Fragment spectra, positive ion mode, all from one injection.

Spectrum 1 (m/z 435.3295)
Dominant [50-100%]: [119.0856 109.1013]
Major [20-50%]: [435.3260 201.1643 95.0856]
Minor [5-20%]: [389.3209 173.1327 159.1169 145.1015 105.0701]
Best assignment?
Small ions: 173.1327 C13H17+, 159.1169 C12H15+, 145.1015 C11H13+, 119.0856 C9H11+, 109.1013 C8H13+, 105.0701 C8H9+, 95.0856 C7H11+. Candidate ion formulas, none certain: C27H47O2S+ (95% of fragment height). Retention 315 s.

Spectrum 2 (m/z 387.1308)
Dominant [50-100%]: [168.0533 [C7H8N2O3+•]]
Major [20-50%]: [167.0449 [C7H7N2O3+] 166.0615 [C7H8N3O2+]]
Minor [5-20%]: [264.0620 [C11H10N3O5+] 194.0564 [C8H8N3O3+] 169.0610 [C7H9N2O3+] 151.0507 [C7H7N2O2+] 124.0758 [C7H10NO+] 119.0853 [C9H11+] 91.9116]
Identity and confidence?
Tentatively COc1ccc(N=NC(C(C)=O)C(=O)Nc2ccccc2OC)c([N+](=O)[O-])c1 or a related isomer (C18H18N4O6, [M+H]+). Retention 323 s.
Candidates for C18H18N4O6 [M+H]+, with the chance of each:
  COc1ccc(N=NC(C(C)=O)C(=O)Nc2ccccc2OC)c([N+](=O)[O-])c1, p=33%
  COc1cc([N+](=O)[O-])ccc1N=NC(C(C)=O)C(=O)Nc1ccccc1OC, p=23%
  something else, p=44%

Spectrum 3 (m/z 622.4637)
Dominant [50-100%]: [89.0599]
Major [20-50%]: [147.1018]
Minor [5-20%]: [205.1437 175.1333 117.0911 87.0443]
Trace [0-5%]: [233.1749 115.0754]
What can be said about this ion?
Small ions: 147.1018 C7H15O3+, 117.0911 C6H13O2+, 89.0599 C4H9O2+, 87.0443 C4H7O2+. Possible markers: 89.0599 (polyethylene glycol unit). Retention 334 s.

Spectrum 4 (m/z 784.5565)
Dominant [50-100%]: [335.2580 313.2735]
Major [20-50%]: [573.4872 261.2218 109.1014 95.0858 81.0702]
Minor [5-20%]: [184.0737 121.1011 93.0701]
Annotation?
Small ions: 121.1011 C9H13+, 109.1014 C8H13+, 95.0858 C7H11+, 93.0701 C7H9+, 81.0702 C6H9+. Retention 390 s.

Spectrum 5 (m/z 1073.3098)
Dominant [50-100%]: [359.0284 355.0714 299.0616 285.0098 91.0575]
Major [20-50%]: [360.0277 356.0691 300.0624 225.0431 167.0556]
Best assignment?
Likely siloxane background ion. Retention 450 s.

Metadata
Source: Cucumis melo
Acquired on: Q Exactive
Treatment: Pseudomonas 1606
Material: leaf 1
Project: bacterized plants
Keywords: Bacterized plants
